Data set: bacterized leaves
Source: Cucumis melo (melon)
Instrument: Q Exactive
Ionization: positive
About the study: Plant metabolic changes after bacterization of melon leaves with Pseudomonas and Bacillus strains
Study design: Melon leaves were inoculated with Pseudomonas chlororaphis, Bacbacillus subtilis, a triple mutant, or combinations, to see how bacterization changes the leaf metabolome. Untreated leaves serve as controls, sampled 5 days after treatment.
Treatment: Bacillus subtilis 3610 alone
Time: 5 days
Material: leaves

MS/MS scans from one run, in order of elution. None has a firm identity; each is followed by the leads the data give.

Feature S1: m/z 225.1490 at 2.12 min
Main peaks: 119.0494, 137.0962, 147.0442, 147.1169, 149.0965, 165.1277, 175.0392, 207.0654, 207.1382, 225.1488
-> Ion C13H21O3+, likely [M+H]+ of C13H20O3; structure open. (p = 0.93).
Peaks:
  225.1488 = C13H21O3+ (precursor)
  207.1382 = C13H19O2+ loss of H2O
  165.1277 = C11H17O+ loss of C2H4O2
  149.0965 = C10H13O+ loss of C3H8O2
  147.1169 = C11H15+ loss of C2H6O3
  137.0962 = C9H13O+ loss of C4H8O2
  119.0494 = C8H7O+

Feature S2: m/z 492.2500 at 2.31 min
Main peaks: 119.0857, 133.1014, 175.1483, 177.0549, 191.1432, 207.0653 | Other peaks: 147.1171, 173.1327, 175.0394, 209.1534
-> Best ion formula, uncertain: C28H34N3O5+. (p = 0.51).
Peaks:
  209.1534 = C13H21O2+
  207.0653 = C11H11O4+
  191.1432 = C13H19O+
  177.0549 = C10H9O3+
  175.1483 = C13H19+
  175.0394 = C10H7O3+
  173.1327 = C13H17+
  147.1171 = C11H15+
  133.1014 = C10H13+
  119.0857 = C9H11+

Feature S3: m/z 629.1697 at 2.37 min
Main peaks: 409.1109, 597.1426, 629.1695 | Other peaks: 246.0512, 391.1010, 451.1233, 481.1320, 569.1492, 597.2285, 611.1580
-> Ion C25H34NaO17+, likely [M+Na]+ of C25H34O17; structure open. (p = 0.73).
Peaks:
  629.1695 = C25H34NaO17+ (precursor)
  611.1580 = C25H32NaO16+ loss of H2O
  597.1426 = C24H30NaO16+ loss of CH4O
  569.1492 = C23H30NaO15+ loss of C2H4O2
  409.1109 = C17H22NaO10+

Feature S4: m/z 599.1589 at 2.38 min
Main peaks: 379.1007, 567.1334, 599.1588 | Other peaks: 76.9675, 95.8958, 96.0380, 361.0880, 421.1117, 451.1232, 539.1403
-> Ion C24H32NaO16+, likely [M+Na]+ of C24H32O16; structure open. (p = 0.88).
Peaks:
  599.1588 = C24H32NaO16+ (precursor)
  567.1334 = C23H28NaO15+ loss of CH4O
  361.0880 = C16H18NaO8+

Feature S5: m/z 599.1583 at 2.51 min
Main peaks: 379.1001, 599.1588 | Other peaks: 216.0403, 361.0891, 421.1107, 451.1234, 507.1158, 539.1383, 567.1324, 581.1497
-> Ion C24H32NaO16+, likely [M+Na]+ of C24H32O16; structure open. (p = 0.89).
Peaks:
  599.1588 = C24H32NaO16+ (precursor)
  581.1497 = C24H30NaO15+ loss of H2O
  567.1324 = C23H28NaO15+ loss of CH4O
  539.1383 = C22H28NaO14+ loss of C2H4O2
  421.1107 = C18H22NaO10+
  379.1001 = C16H20NaO9+
  361.0891 = C16H18NaO8+

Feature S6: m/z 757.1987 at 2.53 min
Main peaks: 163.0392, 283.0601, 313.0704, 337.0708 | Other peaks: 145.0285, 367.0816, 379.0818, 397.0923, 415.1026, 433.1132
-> Tentatively O=C(C=Cc1ccc(O)c(O)c1)OCC1OC(OC2C(c3c(O)cc4oc(-c5ccc(O)cc5)cc(=O)c4c3O)OC(CO)C(O)C2O)C(O)C(O)C1O or a related isomer (C36H36O18, [M+H]+). Likely class: Flavonoids. (p = 0.53).
Peaks:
  433.1132 = C21H21O10+
  415.1026 = C21H19O9+
  397.0923 = C21H17O8+
  379.0818 = C21H15O7+
  367.0816 = C20H15O7+
  337.0708 = C19H13O6+
  313.0704 = C17H13O6+
  283.0601 = C16H11O5+
  163.0392 = C9H7O3+
  145.0285 = C9H5O2+
Candidates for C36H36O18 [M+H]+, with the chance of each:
  O=C(C=Cc1ccc(O)c(O)c1)OCC1OC(OC2C(c3c(O)cc4oc(-c5ccc(O)cc5)cc(=O)c4c3O)OC(CO)C(O)C2O)C(O)C(O)C1O 0.23
  Isovitexin 7-O-(6'''-caffeoyl)-glucopyranoside, O=C(C=Cc1ccc(O)c(O)c1)OCC1OC(Oc2cc3oc(-c4ccc(O)cc4)cc(=O)c3c(O)c2C2OC(CO)C(O)C(O)C2O)C(O)C(O)C1O 0.08
  other 0.69

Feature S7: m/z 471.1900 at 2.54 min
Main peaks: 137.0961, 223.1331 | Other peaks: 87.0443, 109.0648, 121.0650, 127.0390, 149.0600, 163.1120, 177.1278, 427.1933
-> Best ion formula, uncertain: C22H31O11+. A better scan would help confirm this. (p = 0.64).
Peaks:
  223.1331 = C13H19O3+
  177.1278 = C12H17O+
  163.1120 = C11H15O+
  149.0600 = C9H9O2+
  137.0961 = C9H13O+
  127.0390 = C6H7O3+
  121.0650 = C8H9O+
  109.0648 = C7H9O+
  87.0443 = C4H7O2+

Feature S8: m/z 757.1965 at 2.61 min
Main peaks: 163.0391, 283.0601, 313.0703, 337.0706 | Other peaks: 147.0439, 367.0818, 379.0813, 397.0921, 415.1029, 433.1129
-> Tentatively O=C(C=Cc1ccc(O)c(O)c1)OCC1OC(OC2C(c3c(O)cc4oc(-c5ccc(O)cc5)cc(=O)c4c3O)OC(CO)C(O)C2O)C(O)C(O)C1O or a related isomer (C36H36O18, [M+H]+). Likely class: Flavonoids. (p = 0.53).
Peaks:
  433.1129 = C21H21O10+
  415.1029 = C21H19O9+
  397.0921 = C21H17O8+
  379.0813 = C21H15O7+
  367.0818 = C20H15O7+
  337.0706 = C19H13O6+
  313.0703 = C17H13O6+
  283.0601 = C16H11O5+
  163.0391 = C9H7O3+
  147.0439 = C9H7O2+
Candidates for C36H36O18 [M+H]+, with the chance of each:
  O=C(C=Cc1ccc(O)c(O)c1)OCC1OC(OC2C(c3c(O)cc4oc(-c5ccc(O)cc5)cc(=O)c4c3O)OC(CO)C(O)C2O)C(O)C(O)C1O 0.23
  Isovitexin 7-O-(6'''-caffeoyl)-glucopyranoside, O=C(C=Cc1ccc(O)c(O)c1)OCC1OC(Oc2cc3oc(-c4ccc(O)cc4)cc(=O)c3c(O)c2C2OC(CO)C(O)C(O)C2O)C(O)C(O)C1O 0.08
  other 0.69

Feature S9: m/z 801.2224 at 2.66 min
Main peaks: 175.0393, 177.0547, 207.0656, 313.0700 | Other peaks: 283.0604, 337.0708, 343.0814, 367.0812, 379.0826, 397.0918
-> Tentatively 6'''-O-Sinapoylsaponarin, COc1cc(C=CC(=O)OCC2OC(Oc3cc4oc(-c5ccc(O)cc5)cc(=O)c4c(O)c3C3OC(CO)C(O)C(O)C3O)C(O)C(O)C2O)cc(OC)c1O or a related isomer (C38H40O19, [M+H]+). Likely class: Flavonoids. (p = 0.52).
Peaks:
  397.0918 = C21H17O8+
  379.0826 = C21H15O7+
  367.0812 = C20H15O7+
  343.0814 = C18H15O7+
  337.0708 = C19H13O6+
  313.0700 = C17H13O6+
  283.0604 = C16H11O5+
  207.0656 = C11H11O4+
  177.0547 = C10H9O3+
  175.0393 = C10H7O3+
Candidates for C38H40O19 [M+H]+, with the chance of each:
  6'''-O-Sinapoylsaponarin, COc1cc(C=CC(=O)OCC2OC(Oc3cc4oc(-c5ccc(O)cc5)cc(=O)c4c(O)c3C3OC(CO)C(O)C(O)C3O)C(O)C(O)C2O)cc(OC)c1O 0.14
  2''-O-(6-sinapoylglucosyl)isovitexin, COc1cc(C=CC(=O)OCC2OC(OC3C(c4c(O)cc5oc(-c6ccc(O)cc6)cc(=O)c5c4O)OC(CO)C(O)C3O)C(O)C(O)C2O)cc(OC)c1O 0.09
  other 0.77

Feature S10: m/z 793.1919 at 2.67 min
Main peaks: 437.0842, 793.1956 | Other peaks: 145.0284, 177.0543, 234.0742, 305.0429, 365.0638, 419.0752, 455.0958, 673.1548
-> Tentatively 6'''-Feruloylsaponarin, COc1cc(C=CC(=O)OCC2OC(Oc3cc4oc(-c5ccc(O)cc5)cc(=O)c4c(O)c3C3OC(CO)C(O)C(O)C3O)C(O)C(O)C2O)ccc1O or a related isomer (C37H38O18, [M+Na]+). Likely class: Flavonoids. (p = 0.53).
Peaks:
  793.1956 = C37H38NaO18+ (precursor)
  437.0842 = C21H18NaO9+
  365.0638 = C18H14NaO7+
  305.0429 = C16H10NaO5+
  177.0543 = C10H9O3+
  145.0284 = C9H5O2+
Candidates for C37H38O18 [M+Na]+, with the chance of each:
  2''-O-(6-feruloylglucosyl)isovitexin, COc1cc(C=CC(=O)OCC2OC(OC3C(c4c(O)cc5oc(-c6ccc(O)cc6)cc(=O)c5c4O)OC(CO)C(O)C3O)C(O)C(O)C2O)ccc1O 0.27
  6'''-Feruloylsaponarin, COc1cc(C=CC(=O)OCC2OC(Oc3cc4oc(-c5ccc(O)cc5)cc(=O)c4c(O)c3C3OC(CO)C(O)C(O)C3O)C(O)C(O)C2O)ccc1O 0.12
  other 0.61

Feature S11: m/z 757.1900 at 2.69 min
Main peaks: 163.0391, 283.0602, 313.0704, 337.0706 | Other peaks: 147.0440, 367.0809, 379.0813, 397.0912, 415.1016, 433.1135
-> Formula candidates: C43H33O13+, score 0.09; C31H37N2O20+, score 0.08.

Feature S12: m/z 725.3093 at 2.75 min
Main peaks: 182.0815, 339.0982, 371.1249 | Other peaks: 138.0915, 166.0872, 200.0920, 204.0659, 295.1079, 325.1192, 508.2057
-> Formula candidates: C29H49N4O17+, score 0.61. The first would be C29H48N4O17 as [M+H]+. If C29H49N4O17+: main product ions: 508.2057 C21H34NO13+, 371.1249 C19H19N2O6+, 325.1192 C18H17N2O4+, 295.1079 C17H15N2O3+, 204.0659 C11H10NO3+, 200.0920 C9H14NO4+, 182.0815 C9H12NO3+, 166.0872 C9H12NO2+, 138.0915 C8H12NO+.

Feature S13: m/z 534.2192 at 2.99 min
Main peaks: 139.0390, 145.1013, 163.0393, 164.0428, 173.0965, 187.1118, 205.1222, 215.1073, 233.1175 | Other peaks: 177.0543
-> Ion C23H36NO13+, likely [M+NH4]+ of C23H32O13; structure open. (p = 0.78).
Peaks:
  233.1175 = C14H17O3+
  215.1073 = C14H15O2+
  205.1222 = C13H17O2+
  187.1118 = C13H15O+
  177.0543 = C10H9O3+
  173.0965 = C12H13O+
  163.0393 = C9H7O3+
  145.1013 = C11H13+
  139.0390 = C7H7O3+

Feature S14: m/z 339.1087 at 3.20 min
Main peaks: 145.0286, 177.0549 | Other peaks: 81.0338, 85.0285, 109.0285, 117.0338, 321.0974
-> Tentatively HY-N2723, COc1cc(C=CC(=O)OCC2OC(O)C(O)C(O)C2O)ccc1O or a related isomer (C16H20O9, [M+H-H2O]+). Likely class: Cinnamic acids and derivatives. (p = 0.51).
Peaks:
  321.0974 = C16H17O7+ loss of H2O
  177.0549 = C10H9O3+
  145.0286 = C9H5O2+
  117.0338 = C8H5O+
  109.0285 = C6H5O2+
  81.0338 = C5H5O+
Candidates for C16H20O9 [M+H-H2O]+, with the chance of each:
  HY-N2723, COc1cc(C=CC(=O)OCC2OC(O)C(O)C(O)C2O)ccc1O 0.12
  Feruloyl Hexoside, COc1cc(C=CC(=O)OC2OC(CO)C(O)C(O)C2O)ccc1O 0.12
  other 0.76

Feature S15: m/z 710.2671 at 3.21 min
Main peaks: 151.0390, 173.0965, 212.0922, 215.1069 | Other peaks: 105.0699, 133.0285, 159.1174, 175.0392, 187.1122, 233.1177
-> Best ion formula, uncertain: C33H44NO16+. (p = 0.75).
Peaks:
  233.1177 = C14H17O3+
  215.1069 = C14H15O2+
  212.0922 = C10H14NO4+
  187.1122 = C13H15O+
  175.0392 = C10H7O3+
  173.0965 = C12H13O+
  159.1174 = C12H15+
  151.0390 = C8H7O3+
  133.0285 = C8H5O2+
  105.0699 = C8H9+
